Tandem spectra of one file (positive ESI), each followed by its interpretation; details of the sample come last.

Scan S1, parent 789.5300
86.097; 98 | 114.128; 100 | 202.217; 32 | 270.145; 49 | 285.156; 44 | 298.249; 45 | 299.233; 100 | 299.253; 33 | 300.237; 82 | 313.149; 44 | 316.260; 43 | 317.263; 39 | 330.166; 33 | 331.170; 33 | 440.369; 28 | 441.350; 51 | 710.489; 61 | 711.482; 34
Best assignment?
Low-mass fragments fit 114.128 C7H16N+, 86.097 C5H12N+. Often a marker: 86.097 (leucine or isoleucine immonium); isomers are possible. Observed at 42.2 min.

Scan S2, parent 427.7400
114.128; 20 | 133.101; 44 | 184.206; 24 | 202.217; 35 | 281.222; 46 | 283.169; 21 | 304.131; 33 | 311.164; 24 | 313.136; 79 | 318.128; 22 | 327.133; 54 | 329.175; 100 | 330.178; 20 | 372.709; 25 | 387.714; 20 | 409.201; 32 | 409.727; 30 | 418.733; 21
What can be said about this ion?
Low-mass fragments fit 133.101 C10H13+, 114.128 C7H16N+. Observed at 42.1 min.

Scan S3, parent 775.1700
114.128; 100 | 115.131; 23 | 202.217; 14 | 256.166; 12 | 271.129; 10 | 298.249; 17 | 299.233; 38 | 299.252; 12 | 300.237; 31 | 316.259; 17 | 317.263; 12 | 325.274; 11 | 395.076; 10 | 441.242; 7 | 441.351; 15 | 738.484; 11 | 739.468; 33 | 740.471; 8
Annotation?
Low-mass fragments fit 114.128 C7H16N+. Observed at 41.8 min.

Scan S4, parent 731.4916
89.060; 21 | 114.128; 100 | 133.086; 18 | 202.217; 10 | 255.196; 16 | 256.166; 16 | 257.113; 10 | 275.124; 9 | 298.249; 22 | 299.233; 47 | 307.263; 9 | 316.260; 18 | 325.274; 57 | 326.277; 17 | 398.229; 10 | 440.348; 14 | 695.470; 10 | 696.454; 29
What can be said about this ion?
Low-mass fragments fit 133.086 C6H13O3+, 114.128 C7H16N+, 89.060 C4H9O2+. Often a marker: 133.086 (polyethylene glycol unit), 89.060 (polyethylene glycol unit); isomers are possible. Observed at 42.2 min.

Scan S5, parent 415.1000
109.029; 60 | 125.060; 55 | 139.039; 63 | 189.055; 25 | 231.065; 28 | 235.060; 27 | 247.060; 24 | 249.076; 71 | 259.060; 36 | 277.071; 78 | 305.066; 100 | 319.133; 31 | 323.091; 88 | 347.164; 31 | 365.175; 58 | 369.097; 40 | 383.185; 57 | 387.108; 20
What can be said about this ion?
Candidate ion formulas, none certain: C19H20NaO9+, score 0.68; C16H24KO10+, score 0.19. The first would be C19H20O9 as [M+Na]+. Assuming C19H20NaO9+: peaks explained: 387.108 C18H20NaO8+, 369.097 C18H18NaO7+, 323.091 C19H15O5+, 305.066 C15H13O7+, 277.071 C14H13O6+, 259.060 C14H11O5+, 249.076 C13H13O5+, 247.060 C13H11O5+, 235.060 C12H11O5+, 231.065 C13H11O4+, 189.055 C11H9O3+, 139.039 C7H7O3+, 125.060 C7H9O2+, 109.029 C6H5O2+. Observed at 41.8 min.

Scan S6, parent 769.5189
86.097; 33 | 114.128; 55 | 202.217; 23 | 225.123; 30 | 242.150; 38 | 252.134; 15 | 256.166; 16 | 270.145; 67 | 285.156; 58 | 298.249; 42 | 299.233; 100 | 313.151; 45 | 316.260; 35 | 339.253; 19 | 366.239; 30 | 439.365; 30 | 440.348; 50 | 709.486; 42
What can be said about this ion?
Low-mass fragments fit 114.128 C7H16N+, 86.097 C5H12N+. Often a marker: 86.097 (leucine or isoleucine immonium); isomers are possible. Observed at 42.0 min.

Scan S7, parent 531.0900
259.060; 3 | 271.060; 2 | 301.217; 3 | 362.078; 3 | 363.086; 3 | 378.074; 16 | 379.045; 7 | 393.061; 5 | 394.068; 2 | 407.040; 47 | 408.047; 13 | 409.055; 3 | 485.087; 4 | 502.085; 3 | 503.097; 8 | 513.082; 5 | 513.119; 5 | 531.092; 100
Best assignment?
Losses from the precursor: CO to 503.097. Candidate ion formulas, none certain: C26H20NaO11+, score 0.77; C22H24ClO13+, score 0.17. The first would be C26H20O11 as [M+Na]+. Assuming C26H20NaO11+: peaks explained: 513.082 C26H18NaO10+, 503.097 C25H20NaO10+, 485.087 C25H18NaO9+, 409.055 C19H14NaO9+, 363.086 C19H16NaO6+, 271.060 C15H11O5+, 259.060 C14H11O5+. Observed at 41.4 min.

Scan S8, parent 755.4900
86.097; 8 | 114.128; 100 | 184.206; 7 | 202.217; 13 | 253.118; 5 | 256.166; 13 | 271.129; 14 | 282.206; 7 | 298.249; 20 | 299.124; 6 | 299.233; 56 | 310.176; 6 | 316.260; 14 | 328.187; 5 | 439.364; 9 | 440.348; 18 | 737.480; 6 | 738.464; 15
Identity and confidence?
Losses from the precursor: NH3 to 738.464. Low-mass fragments fit 114.128 C7H16N+, 86.097 C5H12N+. Observed at 42.0 min.

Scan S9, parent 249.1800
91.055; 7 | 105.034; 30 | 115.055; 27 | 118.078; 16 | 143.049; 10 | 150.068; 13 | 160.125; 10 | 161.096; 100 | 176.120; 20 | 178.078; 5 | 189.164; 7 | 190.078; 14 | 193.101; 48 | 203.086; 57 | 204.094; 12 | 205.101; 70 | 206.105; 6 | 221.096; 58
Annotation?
Not annotated. Observed at 41.2 min.

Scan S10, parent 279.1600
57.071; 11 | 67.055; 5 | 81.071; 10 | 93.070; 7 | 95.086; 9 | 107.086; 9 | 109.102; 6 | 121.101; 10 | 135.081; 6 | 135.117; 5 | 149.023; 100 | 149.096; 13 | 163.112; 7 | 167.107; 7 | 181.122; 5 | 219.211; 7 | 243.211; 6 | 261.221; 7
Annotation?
Likely formula C16H22O4 ([M+H]+, ion C16H23O4+). Class: Benzene and substituted derivatives. Confidence 1.00. Observed at 42.0 min.
Possible structures for C16H22O4 [M+H]+ (probability): Dibutyl phthalate, CCCCOC(=O)c1ccccc1C(=O)OCCCC, p=16%; Diisobutyl phthalate, CC(C)COC(=O)c1ccccc1C(=O)OCC(C)C, p=8%; none of these, p=76%
Assigned peaks: 57.071 = C4H9+; 67.055 = C5H7+; 81.071 = C6H9+; 93.070 = C7H9+; 95.086 = C7H11+; 107.086 = C8H11+; 109.102 = C8H13+; 121.101 = C9H13+; 135.081 = C9H11O+; 135.117 = C10H15+; 149.023 = C8H5O3+; 149.096 = C10H13O+; 163.112 = C11H15O+; 167.107 = C10H15O2+; 181.122 = C11H17O2+

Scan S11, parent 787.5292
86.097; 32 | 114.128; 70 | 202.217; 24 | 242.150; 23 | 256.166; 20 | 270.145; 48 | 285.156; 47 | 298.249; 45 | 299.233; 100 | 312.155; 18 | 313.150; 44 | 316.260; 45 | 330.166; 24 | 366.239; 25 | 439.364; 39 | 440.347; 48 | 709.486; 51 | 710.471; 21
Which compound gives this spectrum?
Losses from the precursor: C6H6 to 709.486. Low-mass fragments fit 114.128 C7H16N+, 86.097 C5H12N+. Observed at 41.9 min.

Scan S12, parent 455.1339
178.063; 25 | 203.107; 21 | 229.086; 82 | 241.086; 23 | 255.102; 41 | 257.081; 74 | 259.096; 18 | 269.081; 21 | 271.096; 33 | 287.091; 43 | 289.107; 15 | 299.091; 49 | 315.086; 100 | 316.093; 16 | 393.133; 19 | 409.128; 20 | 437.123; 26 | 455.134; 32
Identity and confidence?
Likely formula C24H22O9 ([M+H]+, ion C24H23O9+). Confidence 0.81. Observed at 41.5 min.
Assigned peaks: 178.063 = C10H10O3+•; 203.107 = C13H15O2+; 229.086 = C14H13O3+; 241.086 = C15H13O3+; 255.102 = C16H15O3+; 257.081 = C15H13O4+; 259.096 = C15H15O4+; 271.096 = C16H15O4+; 287.091 = C16H15O5+; 289.107 = C16H17O5+; 299.091 = C17H15O5+; 315.086 = C17H15O6+; 393.133 = C23H21O6+; 409.128 = C23H21O7+; 437.123 = C24H21O8+; 455.134 = C24H23O9+ (precursor)

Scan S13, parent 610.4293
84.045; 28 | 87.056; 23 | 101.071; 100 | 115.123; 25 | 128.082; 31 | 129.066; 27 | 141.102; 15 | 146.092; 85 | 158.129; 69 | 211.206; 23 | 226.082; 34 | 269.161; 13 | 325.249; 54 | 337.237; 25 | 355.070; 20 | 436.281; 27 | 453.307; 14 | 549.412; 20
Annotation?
Low-mass fragments fit 158.129 C7H16N3O+, 146.092 C5H12N3O2+, 141.102 C7H13N2O+, 129.066 C5H9N2O2+, 128.082 C5H10N3O+, 115.123 C6H15N2+, 101.071 C4H9N2O+, 87.056 C3H7N2O+, 84.045 C4H6NO+. Often a marker: 84.045 (glutamate or glutamine fragment); isomers are possible. Observed at 41.3 min.

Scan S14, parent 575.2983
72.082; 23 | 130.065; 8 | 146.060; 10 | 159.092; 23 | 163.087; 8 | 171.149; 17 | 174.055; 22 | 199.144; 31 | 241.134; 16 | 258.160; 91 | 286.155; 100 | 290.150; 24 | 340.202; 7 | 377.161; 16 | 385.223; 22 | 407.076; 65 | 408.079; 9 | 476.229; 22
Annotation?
Likely formula C31H38N6O5 ([M+H]+, ion C31H39N6O5+). Class: Carboxylic acids and derivatives. Confidence 0.78. Observed at 41.5 min.
Assigned peaks: 72.082 = C4H10N+; 130.065 = C9H8N+; 146.060 = C9H8NO+; 159.092 = C10H11N2+; 163.087 = C9H11N2O+; 171.149 = C9H19N2O+; 174.055 = C10H8NO2+; 199.144 = C10H19N2O2+; 241.134 = C15H17N2O+; 258.160 = C15H20N3O+; 377.161 = C21H21N4O3+; 385.223 = C21H29N4O3+; 476.229 = C26H30N5O4+

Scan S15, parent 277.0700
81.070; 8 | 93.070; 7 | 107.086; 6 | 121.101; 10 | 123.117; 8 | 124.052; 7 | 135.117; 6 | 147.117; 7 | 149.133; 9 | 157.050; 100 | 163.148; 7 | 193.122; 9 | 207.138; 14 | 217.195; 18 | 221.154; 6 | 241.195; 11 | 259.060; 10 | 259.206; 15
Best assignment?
Candidate ion formulas, none certain: C14H13O6+, score 0.84. The first would be C14H12O6 as [M+H]+. Assuming C14H13O6+: fragments: 259.060 C14H11O5+, 157.050 C7H9O4+, 93.070 C7H9+, 81.070 C6H9+. Observed at 42.0 min.

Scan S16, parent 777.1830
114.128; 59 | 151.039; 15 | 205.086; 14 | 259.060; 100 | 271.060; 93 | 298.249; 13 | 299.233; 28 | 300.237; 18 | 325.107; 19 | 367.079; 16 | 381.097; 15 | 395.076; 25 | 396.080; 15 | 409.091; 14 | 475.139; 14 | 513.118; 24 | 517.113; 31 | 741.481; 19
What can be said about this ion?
Low-mass fragments fit 114.128 C7H16N+. Observed at 42.1 min.

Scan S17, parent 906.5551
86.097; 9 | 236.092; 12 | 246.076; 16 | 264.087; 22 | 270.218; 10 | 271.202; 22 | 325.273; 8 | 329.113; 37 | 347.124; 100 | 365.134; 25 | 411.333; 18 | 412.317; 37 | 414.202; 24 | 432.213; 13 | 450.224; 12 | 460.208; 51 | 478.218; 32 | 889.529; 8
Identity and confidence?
Low-mass fragments fit 86.097 C5H12N+. Observed at 41.9 min.

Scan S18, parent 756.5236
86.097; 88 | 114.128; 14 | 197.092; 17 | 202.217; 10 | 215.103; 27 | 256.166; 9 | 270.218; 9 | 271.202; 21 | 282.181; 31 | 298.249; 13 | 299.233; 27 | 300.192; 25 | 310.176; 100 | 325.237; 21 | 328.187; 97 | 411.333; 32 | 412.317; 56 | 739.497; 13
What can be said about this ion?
Low-mass fragments fit 114.128 C7H16N+, 86.097 C5H12N+. Often a marker: 86.097 (leucine or isoleucine immonium); isomers are possible. Observed at 41.2 min.

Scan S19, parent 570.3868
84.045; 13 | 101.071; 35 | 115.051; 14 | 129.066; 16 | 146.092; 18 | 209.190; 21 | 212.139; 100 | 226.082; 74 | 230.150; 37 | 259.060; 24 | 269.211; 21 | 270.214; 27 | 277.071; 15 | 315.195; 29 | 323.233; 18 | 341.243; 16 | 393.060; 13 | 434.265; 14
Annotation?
Best ion formula, uncertain: C28H52N5O7+. Confidence 0.75. Observed at 41.7 min.
Possible structures for C28H51N5O7 [M+H]+ (probability): CCCCCCCCCCCC(O)CC(=O)NC(CC(N)=O)C(=O)NC(CCC(N)=O)C(=O)NC(C=O)C(C)C, p=17%; none of these, p=83%
Assigned peaks: 84.045 = C4H6NO+; 101.071 = C4H9N2O+; 115.051 = C4H7N2O2+; 129.066 = C5H9N2O2+; 146.092 = C5H12N3O2+; 209.190 = C14H25O+; 212.139 = C10H18N3O2+; 226.082 = C9H12N3O4+; 230.150 = C10H20N3O3+; 259.060 = C14H11O5+; 277.071 = C14H13O6+

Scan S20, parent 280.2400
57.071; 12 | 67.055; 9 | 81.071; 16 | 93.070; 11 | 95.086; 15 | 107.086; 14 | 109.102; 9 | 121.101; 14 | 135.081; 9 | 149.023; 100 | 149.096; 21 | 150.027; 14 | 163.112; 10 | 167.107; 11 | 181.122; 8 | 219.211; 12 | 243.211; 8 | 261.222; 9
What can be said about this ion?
Low-mass fragments fit 149.096 C10H13O+, 135.081 C9H11O+, 121.101 C9H13+, 109.102 C8H13+, 107.086 C8H11+, 95.086 C7H11+, 93.070 C7H9+, 81.071 C6H9+, 67.055 C5H7+. Observed at 41.8 min.

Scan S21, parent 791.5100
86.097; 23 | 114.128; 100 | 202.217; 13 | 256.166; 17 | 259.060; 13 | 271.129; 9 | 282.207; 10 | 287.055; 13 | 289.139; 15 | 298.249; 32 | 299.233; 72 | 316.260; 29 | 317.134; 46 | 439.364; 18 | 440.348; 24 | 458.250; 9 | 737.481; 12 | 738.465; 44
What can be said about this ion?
Losses from the precursor: 3 H2O to 737.481. Low-mass fragments fit 114.128 C7H16N+, 86.097 C5H12N+. Often a marker: 86.097 (leucine or isoleucine immonium); isomers are possible. Observed at 41.2 min.

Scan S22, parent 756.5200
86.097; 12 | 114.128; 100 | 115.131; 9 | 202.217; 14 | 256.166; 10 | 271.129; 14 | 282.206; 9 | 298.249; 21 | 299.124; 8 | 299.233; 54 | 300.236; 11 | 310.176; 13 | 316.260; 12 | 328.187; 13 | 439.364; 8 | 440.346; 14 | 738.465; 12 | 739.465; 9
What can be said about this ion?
Low-mass fragments fit 114.128 C7H16N+, 86.097 C5H12N+. Observed at 41.6 min.

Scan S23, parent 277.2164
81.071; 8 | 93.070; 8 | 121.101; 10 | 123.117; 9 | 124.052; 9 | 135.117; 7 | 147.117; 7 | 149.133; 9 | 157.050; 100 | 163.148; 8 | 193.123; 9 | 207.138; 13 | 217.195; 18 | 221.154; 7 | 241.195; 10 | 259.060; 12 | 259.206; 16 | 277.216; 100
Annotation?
The ion is C18H29O2+. Observed at 42.2 min.

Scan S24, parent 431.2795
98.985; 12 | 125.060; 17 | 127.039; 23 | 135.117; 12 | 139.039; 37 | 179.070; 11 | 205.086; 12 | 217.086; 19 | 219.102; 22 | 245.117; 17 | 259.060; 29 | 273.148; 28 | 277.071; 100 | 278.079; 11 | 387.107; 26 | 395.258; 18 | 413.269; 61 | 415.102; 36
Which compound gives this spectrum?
The ion is C26H39O5+. Confidence 0.99. Observed at 42.0 min.
Assigned peaks: 125.060 = C7H9O2+; 127.039 = C6H7O3+; 135.117 = C10H15+; 139.039 = C7H7O3+; 179.070 = C10H11O3+; 205.086 = C12H13O3+; 217.086 = C13H13O3+; 219.102 = C13H15O3+; 245.117 = C15H17O3+; 273.148 = C17H21O3+; 395.258 = C26H35O3+; 413.269 = C26H37O4+

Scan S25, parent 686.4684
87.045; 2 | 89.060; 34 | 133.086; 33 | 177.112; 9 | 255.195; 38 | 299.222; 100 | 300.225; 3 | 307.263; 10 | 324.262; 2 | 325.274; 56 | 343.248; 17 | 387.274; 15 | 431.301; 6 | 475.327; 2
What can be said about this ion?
Likely formula C33H64O13 ([M+NH4]+, ion C33H68NO13+). Confidence 0.82. Observed at 42.0 min.
Assigned peaks: 89.060 = C4H9O2+; 133.086 = C6H13O3+; 177.112 = C8H17O4+; 255.195 = C15H27O3+; 299.222 = C17H31O4+; 307.263 = C20H35O2+; 325.274 = C20H37O3+; 343.248 = C19H35O5+

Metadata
Source: Aspergillus nidulans
Acquired on: Q Exactive
Preparation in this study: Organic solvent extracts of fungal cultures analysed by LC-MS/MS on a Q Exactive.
This injection: extract: organic solvent extract; strain: FGSC A4; genotype: rpdA knockdown
Dataset: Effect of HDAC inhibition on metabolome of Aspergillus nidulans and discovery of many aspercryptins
Keywords: HDAC inhibition, natural products, Secondary Metabolites, aspercryptin, fellutamide
